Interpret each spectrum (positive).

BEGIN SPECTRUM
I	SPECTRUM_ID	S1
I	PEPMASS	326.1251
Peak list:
(280.1556,999),
(80.0506,299) [C5H6N+],
(175.1124,245) [C12H15O+ (C3H5NO6 lost)],
(95.0865,224) [C7H11+],
(203.1073,210) [C13H15O2+ (C2H5NO5 lost)],
(161.0970,203) [C11H13O+ (C4H7NO6 lost)],
(308.1146,203) [C15H18NO6+ (H2O lost)],
(207.1387,185) [C13H19O2+ (C2HNO5 lost)],
(166.0871,182) [C9H12NO2+ (C6H8O5 lost)],
(140.0713,176) [C7H10NO2+ (C8H10O5 lost)],
(133.1019,175),
(262.1449,156),
(202.1232,144) [C13H16NO+ (C2H4O6 lost)],
(220.1344,136) [C13H18NO2+ (C2H2O5 lost)],
(74.0248,136) [C2H4NO2+],
(308.1512,128),
(248.1292,127) [C14H18NO3+ (CH2O4 lost)],
(326.1247,126) [precursor]
END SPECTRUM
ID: C15H20NO7+; most likely C15H19NO7 as [M+H]+. No structure assigned. It comes off at 251 s.
Candidates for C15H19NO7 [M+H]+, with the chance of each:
O=C(O)CCCC(NC(Cc1ccc(O)cc1)C(=O)O)C(=O)O 12%
none of these 88%

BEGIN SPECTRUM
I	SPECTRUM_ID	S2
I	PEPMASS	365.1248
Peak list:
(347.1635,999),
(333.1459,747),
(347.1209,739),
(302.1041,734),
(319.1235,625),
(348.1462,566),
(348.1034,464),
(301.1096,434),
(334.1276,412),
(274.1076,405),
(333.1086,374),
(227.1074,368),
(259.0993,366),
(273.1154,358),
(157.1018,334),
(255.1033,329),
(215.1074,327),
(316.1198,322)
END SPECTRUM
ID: C18H21O8+; most likely C18H20O8 as [M+H]+. No structure assigned. It comes off at 256 s.

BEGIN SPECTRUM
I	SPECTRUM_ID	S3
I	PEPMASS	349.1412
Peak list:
(349.1402,999) [precursor],
(331.1282,376),
(313.1842,267),
(317.1509,250),
(303.1310,196),
(331.1664,193),
(332.1116,174),
(304.1200,161) [C16H18NO5+ (CH3NO lost)],
(289.1195,158) [C15H17N2O4+ (C2H4O2 lost)],
(317.1135,139) [C16H17N2O5+ (CH4O lost)],
(201.0912,126) [C13H13O2+ (C4H8N2O4 lost)],
(105.0708,122) [C8H9+],
(243.1042,121) [C15H15O3+ (C2H6N2O3 lost)],
(257.1207,117),
(124.0766,111) [C7H10NO+],
(332.1523,110),
(215.1084,110) [C14H15O2+ (C3H6N2O4 lost)],
(285.1169,109)
END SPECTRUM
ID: Best ion formula, uncertain: C17H21N2O6+. It comes off at 251 s.

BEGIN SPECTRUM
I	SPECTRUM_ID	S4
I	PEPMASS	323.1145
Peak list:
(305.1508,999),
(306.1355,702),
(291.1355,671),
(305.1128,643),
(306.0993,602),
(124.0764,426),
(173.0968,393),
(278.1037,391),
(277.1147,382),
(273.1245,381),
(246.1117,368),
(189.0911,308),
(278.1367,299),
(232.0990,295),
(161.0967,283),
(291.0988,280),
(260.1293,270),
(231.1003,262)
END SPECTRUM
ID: Best ion formula, uncertain: C16H19O7+. The call may need more than this one scan. It comes off at 249 s.

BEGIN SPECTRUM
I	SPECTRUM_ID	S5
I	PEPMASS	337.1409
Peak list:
(337.1391,999) [precursor],
(287.1398,587),
(319.1281,547),
(320.1151,361) [C16H18NO6+ (NH3 lost)],
(305.1145,353) [C15H17N2O5+ (CH4O lost)],
(305.1511,335),
(291.1300,309),
(292.1199,267) [C15H18NO5+ (CH3NO lost)],
(319.1664,259),
(231.1002,247) [C9H15N2O5+ (C7H6O lost)],
(273.1154,221),
(274.1100,213) [C15H16NO4+ (CH5NO2 lost)],
(277.1169,210),
(320.1519,195),
(318.1374,176),
(318.2055,173),
(245.1202,172),
(161.0970,168) [C11H13O+ (C5H8N2O5 lost)]
END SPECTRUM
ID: Best ion formula, uncertain: C16H21N2O6+. It comes off at 260 s.

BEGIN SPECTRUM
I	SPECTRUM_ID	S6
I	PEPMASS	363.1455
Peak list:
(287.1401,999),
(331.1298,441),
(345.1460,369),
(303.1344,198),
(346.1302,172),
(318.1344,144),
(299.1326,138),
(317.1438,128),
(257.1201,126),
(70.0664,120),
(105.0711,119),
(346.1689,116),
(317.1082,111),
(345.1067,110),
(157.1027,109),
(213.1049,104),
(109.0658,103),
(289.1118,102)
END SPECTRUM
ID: Fragments with one fitting formula: 157.1027 C12H13+, 109.0658 C7H9O+, 105.0711 C8H9+, 70.0664 C4H8N+. No formula scored well. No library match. It comes off at 259 s.

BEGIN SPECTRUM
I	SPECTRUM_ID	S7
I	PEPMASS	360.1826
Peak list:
(360.1820,999) [precursor],
(342.1770,34),
(343.1257,33),
(86.0976,32) [C5H12N+],
(201.1261,29),
(343.1682,25),
(315.1301,23),
(197.0969,21) [C14H13O+ (C6H13NO4 lost)],
(70.0663,20) [C4H8N+],
(227.1081,18) [C15H15O2+ (C5H11NO3 lost)],
(109.0658,16) [C7H9O+],
(95.0501,16) [C6H7O+],
(84.0820,16) [C5H10N+],
(159.0816,16) [C11H11O+],
(97.0660,16) [C6H9O+],
(125.0606,16) [C7H9O2+],
(98.0610,15) [C5H8NO+],
(225.0925,15) [C15H13O2+ (C5H13NO3 lost)]
END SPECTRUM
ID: Best ion formula, uncertain: C20H26NO5+. A better scan would help confirm this. It comes off at 254 s.

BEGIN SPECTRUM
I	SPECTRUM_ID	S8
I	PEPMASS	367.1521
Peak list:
(367.1506,999) [precursor],
(349.1388,785),
(335.1249,537) [C16H19N2O6+ (CH4O lost)],
(350.1233,474),
(317.1157,417) [C16H17N2O5+ (CH6O2 lost)],
(322.1300,348) [C16H20NO6+ (CH3NO lost)],
(303.1260,340),
(321.1439,336),
(331.1216,325),
(138.0555,294) [C7H8NO2+],
(215.1080,277) [C14H15O2+ (C3H8N2O5 lost)],
(290.1038,270) [C15H16NO5+ (C2H7NO2 lost)],
(109.0657,268) [C7H9O+],
(201.0918,254) [C13H13O2+ (C4H10N2O5 lost)],
(173.0968,249) [C12H13O+ (C5H10N2O6 lost)],
(332.1158,237) [C17H18NO6+ (H2O + NH3 lost)],
(189.0922,237) [C12H13O2+ (C5H10N2O5 lost)],
(349.1767,228)
END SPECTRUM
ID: C17H23N2O7+; most likely C17H22N2O7 as [M+H]+. No structure assigned. A better scan would help confirm this. It comes off at 258 s.

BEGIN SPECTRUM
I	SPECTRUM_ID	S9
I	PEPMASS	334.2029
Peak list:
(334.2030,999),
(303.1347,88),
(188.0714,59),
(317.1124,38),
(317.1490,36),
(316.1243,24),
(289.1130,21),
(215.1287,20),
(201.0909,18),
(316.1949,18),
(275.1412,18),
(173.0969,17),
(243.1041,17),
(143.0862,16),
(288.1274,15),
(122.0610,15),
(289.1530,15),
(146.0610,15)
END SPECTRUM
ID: Best ion formula, uncertain: C19H28NO4+. A better scan would help confirm this. It comes off at 246 s.

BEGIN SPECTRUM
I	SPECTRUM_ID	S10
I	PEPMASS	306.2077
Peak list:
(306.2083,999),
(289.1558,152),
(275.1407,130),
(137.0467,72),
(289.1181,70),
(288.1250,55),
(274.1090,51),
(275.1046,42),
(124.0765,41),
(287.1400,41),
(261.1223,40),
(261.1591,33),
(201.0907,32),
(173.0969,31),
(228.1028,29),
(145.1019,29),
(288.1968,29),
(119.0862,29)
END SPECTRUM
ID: Ion formula C18H28NO3+; adduct and structure open. A better scan would help confirm this. It comes off at 251 s.

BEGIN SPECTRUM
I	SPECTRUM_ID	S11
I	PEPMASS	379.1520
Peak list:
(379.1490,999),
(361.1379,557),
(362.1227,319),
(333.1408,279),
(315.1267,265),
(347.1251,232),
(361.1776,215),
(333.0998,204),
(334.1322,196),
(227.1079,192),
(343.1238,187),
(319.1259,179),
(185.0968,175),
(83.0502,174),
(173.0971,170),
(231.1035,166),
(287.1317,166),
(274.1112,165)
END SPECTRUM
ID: Mass differences fit CH4O to 347.1251, CH3NO to 334.1322. Fragments with one fitting formula: 83.0502 C5H7O+. No formula scored well. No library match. It comes off at 254 s.

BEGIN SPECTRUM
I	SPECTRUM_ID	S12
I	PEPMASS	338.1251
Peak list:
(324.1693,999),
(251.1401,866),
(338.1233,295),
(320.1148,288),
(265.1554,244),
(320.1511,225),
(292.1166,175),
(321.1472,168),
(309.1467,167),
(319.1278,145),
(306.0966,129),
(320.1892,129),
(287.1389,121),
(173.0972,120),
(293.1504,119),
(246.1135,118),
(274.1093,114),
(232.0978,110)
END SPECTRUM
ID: Best ion formula, uncertain: C16H20NO7+. A better scan would help confirm this. It comes off at 255 s.

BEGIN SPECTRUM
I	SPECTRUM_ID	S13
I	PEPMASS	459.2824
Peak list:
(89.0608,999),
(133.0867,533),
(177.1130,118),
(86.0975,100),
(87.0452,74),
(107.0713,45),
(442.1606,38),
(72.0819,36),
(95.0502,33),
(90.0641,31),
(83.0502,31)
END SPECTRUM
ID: Fragments with one fitting formula: 89.0608 C4H9O2+, 87.0452 C4H7O2+, 86.0975 C5H12N+. No formula scored well. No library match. It comes off at 247 s.

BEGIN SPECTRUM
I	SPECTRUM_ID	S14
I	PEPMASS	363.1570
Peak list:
(363.1571,999) [precursor],
(345.1450,348) [C18H21N2O5+ (H2O lost)],
(331.1305,195) [C17H19N2O5+ (CH4O lost)],
(105.0705,179) [C8H9+],
(303.1357,174) [C16H19N2O4+ (C2H4O2 lost)],
(346.1309,170) [C18H20NO6+ (NH3 lost)],
(319.2010,154),
(317.1478,132),
(345.1844,110),
(70.0663,109) [C4H8N+],
(185.0970,106) [C13H13O+ (C5H10N2O5 lost)],
(318.1378,106),
(201.0922,100) [C13H13O2+ (C5H10N2O4 lost)],
(299.1324,99),
(229.1245,98) [C15H17O2+ (C3H6N2O4 lost)],
(300.1286,98),
(119.0866,96) [C9H11+],
(107.0865,94) [C8H11+]
END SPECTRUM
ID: Best ion formula, uncertain: C18H23N2O6+. It comes off at 255 s.

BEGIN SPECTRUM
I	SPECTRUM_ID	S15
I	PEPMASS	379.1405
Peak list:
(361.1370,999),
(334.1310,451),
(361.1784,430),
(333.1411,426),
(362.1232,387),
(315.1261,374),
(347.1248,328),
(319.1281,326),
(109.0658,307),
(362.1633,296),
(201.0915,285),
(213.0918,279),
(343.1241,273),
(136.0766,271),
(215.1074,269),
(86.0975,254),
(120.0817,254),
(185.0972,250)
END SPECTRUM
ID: Mass differences fit CH2O2 + H2O to 315.1261. Fragments with one fitting formula: 120.0817 C8H10N+, 109.0658 C7H9O+, 86.0975 C5H12N+. No formula scored well. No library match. It comes off at 248 s.

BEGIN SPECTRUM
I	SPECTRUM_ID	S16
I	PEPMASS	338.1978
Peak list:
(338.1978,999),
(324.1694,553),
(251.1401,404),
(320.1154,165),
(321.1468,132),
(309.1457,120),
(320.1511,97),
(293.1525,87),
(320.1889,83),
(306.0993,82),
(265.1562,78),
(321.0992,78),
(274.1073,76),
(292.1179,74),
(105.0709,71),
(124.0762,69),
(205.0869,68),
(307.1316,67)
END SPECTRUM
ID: Best ion formula, uncertain: C18H28NO5+. A better scan would help confirm this. It comes off at 252 s.

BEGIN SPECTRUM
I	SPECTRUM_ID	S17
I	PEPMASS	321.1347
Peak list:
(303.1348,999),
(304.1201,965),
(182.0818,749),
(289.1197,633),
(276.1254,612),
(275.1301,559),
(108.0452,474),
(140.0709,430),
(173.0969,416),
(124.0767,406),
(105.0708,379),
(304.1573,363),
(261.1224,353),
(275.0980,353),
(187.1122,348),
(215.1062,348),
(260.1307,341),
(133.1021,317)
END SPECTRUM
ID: C17H21O6+; most likely C17H20O6 as [M+H]+. No structure assigned. It comes off at 259 s.

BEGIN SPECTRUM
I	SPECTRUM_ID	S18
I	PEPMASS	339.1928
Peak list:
(322.2502,999),
(339.1940,876) [precursor],
(209.1658,538) [C12H21N2O+ (C5H6O4 lost)],
(114.0922,337) [C6H12NO+],
(324.1694,332) [C16H24N2O5+•],
(227.1765,265) [C12H23N2O2+ (C5H4O3 lost)],
(251.1403,244) [C13H19N2O3+ (C4H8O2 lost)],
(96.0818,229) [C6H10N+],
(322.1302,114),
(113.1082,108) [C6H13N2+],
(226.1924,102),
(321.1444,90),
(309.1449,75) [C15H21N2O5+ (C2H6 lost)],
(294.1352,68) [C15H20NO5+ (C2H7N lost)],
(307.1307,60),
(69.0710,59) [C5H9+],
(265.1558,57) [C14H21N2O3+ (C3H6O2 lost)],
(293.1485,47)
END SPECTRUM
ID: Best ion formula, uncertain: C17H27N2O5+. A better scan would help confirm this. It comes off at 251 s.

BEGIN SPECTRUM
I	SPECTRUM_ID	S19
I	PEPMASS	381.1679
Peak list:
(381.1654,999) [precursor],
(364.1421,579) [C18H22NO7+ (NH3 lost)],
(363.1581,540) [C18H23N2O6+ (H2O lost)],
(363.1139,516),
(335.1170,380),
(349.1416,294) [C17H21N2O6+ (CH4O lost)],
(318.1357,258) [C17H20NO5+ (CH5NO2 lost)],
(187.0761,243) [C12H11O2+ (C6H14N2O5 lost)],
(317.1065,242),
(215.1082,230) [C14H15O2+ (C4H10N2O5 lost)],
(124.0766,212) [C7H10NO+],
(336.1488,207),
(290.1052,202) [C15H16NO5+ (C3H9NO2 lost)],
(299.0945,195) [C17H15O5+ (CH10N2O2 lost)],
(93.0709,189) [C7H9+],
(364.1049,186),
(109.0656,185) [C7H9O+],
(83.0501,178) [C5H7O+]
END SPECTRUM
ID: Best ion formula, uncertain: C18H25N2O7+. A better scan would help confirm this. It comes off at 247 s.

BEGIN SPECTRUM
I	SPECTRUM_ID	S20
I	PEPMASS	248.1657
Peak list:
(248.1644,999) [precursor],
(231.1488,147),
(230.1184,119),
(101.0607,77) [C5H9O2+ (C10H13N lost)],
(202.1237,53) [C13H16NO+ (C2H6O lost)],
(231.1124,46),
(203.1050,36),
(230.1549,35) [C15H20NO+ (H2O lost)],
(59.0504,35) [C3H7O+ (C12H15NO lost)],
(229.1350,33),
(202.1598,30) [C14H20N+ (CH2O2 lost)],
(149.1073,29),
(161.0968,29) [C11H13O+ (C4H9NO lost)],
(204.1021,28) [C12H14NO2+ (C3H8 lost)],
(131.0862,26) [C10H11+ (C5H11NO2 lost)],
(157.1018,26) [C12H13+ (C3H9NO2 lost)],
(175.0756,25) [C11H11O2+ (C4H11N lost)],
(188.1067,24)
END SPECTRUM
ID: Ion formula C15H22NO2+; adduct and structure open. It comes off at 250 s.

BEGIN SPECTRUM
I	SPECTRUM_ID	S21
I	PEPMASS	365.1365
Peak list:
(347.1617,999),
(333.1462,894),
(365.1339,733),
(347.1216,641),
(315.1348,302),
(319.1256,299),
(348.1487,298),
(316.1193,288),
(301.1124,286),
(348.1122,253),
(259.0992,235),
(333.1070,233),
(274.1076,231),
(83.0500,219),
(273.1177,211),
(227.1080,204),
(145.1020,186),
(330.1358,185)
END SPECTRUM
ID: Fragments with one fitting formula: 145.1020 C11H13+, 83.0500 C5H7O+. No formula scored well. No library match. It comes off at 246 s.

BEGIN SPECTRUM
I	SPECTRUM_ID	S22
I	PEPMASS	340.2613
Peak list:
(340.2597,999) [precursor],
(322.2504,902) [C18H32N3O2+ (H2O lost)],
(209.1659,496) [C12H21N2O+ (C6H13NO2 lost)],
(114.0922,296) [C6H12NO+],
(227.1763,254) [C12H23N2O2+ (C6H11NO lost)],
(96.0818,224) [C6H10N+],
(324.1709,155),
(251.1409,130),
(113.1081,120) [C6H13N2+],
(323.2540,119),
(322.1297,99),
(325.1727,94),
(226.1924,78) [C12H24N3O+ (C6H10O2 lost)],
(69.0711,62) [C5H9+],
(294.1349,41),
(252.1427,41),
(323.1197,40),
(210.1693,40)
END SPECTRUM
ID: Tentatively O=C1CCCCCNC(=O)CCCCCNC(=O)CCCCCN1 (C18H33N3O3, [M+H]+). Likely class: Lactams. It comes off at 252 s.
Candidates, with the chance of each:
O=C1CCCCCNC(=O)CCCCCNC(=O)CCCCCN1 as [M+H]+ 65%
6-[6-(6-aminohexanoylamino)hexanoylamino]hexanoic acid, NCCCCCC(=O)NCCCCCC(=O)NCCCCCC(=O)O as [M+H-H2O]+ 3%
none of these 32%

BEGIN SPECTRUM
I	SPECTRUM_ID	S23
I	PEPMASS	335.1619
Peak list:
(335.1617,999) [precursor],
(303.1351,518) [C16H19N2O4+ (CH4O lost)],
(316.1912,241),
(317.1487,174),
(176.1441,172) [C12H18N+ (C5H5NO5 lost)],
(317.1155,157),
(318.2075,144),
(318.1371,133) [C17H20NO5+ (NH3 lost)],
(317.1940,116),
(173.0971,103) [C12H13O+ (C5H10N2O4 lost)],
(187.1129,90) [C13H15O+ (C4H8N2O4 lost)],
(157.1019,89) [C12H13+ (C5H10N2O5 lost)],
(290.1417,85) [C16H20NO4+ (CH3NO lost)],
(289.1114,83),
(318.1004,80),
(215.1079,78) [C14H15O2+ (C3H8N2O3 lost)],
(271.1040,77),
(199.1125,77) [C14H15O+ (C3H8N2O4 lost)]
END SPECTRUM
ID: Best ion formula, uncertain: C17H23N2O5+. A better scan would help confirm this. It comes off at 259 s.

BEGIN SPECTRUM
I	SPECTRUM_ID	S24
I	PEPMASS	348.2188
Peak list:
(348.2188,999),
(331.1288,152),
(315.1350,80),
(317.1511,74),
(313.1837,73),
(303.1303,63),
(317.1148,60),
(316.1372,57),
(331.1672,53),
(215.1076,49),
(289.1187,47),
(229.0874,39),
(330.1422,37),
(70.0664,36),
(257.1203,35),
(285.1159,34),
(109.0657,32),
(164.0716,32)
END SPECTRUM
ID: Best ion formula, uncertain: C20H30NO4+. It comes off at 250 s.

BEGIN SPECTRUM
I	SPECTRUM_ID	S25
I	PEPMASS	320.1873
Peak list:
(320.1873,999) [precursor],
(303.1334,94),
(302.1767,67) [C18H24NO3+ (H2O lost)],
(302.1422,59),
(201.0906,56),
(289.1196,50),
(157.1021,49) [C12H13+ (C6H13NO4 lost)],
(302.1089,48),
(215.1069,44) [C14H15O2+ (C4H11NO2 lost)],
(275.1360,44),
(159.0812,44) [C11H11O+ (C7H15NO3 lost)],
(164.0716,43) [C9H10NO2+ (C9H16O2 lost)],
(261.1241,42),
(124.0763,40) [C7H10NO+ (C11H16O3 lost)],
(182.0822,39) [C9H12NO3+ (C9H14O lost)],
(173.0971,39) [C12H13O+ (C6H13NO3 lost)],
(145.1017,38) [C11H13+ (C7H13NO4 lost)],
(274.1097,38)
END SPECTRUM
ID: Best ion formula, uncertain: C18H26NO4+. It comes off at 256 s.

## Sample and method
Source given for the study: environmental samples
Study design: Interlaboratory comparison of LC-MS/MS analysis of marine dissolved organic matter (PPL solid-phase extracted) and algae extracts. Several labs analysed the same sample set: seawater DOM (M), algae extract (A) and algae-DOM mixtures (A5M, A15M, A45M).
Run details: method: laboratory 12; material: algae extract 45% in marine DOM; extract: PPL solid-phase extraction
Dataset: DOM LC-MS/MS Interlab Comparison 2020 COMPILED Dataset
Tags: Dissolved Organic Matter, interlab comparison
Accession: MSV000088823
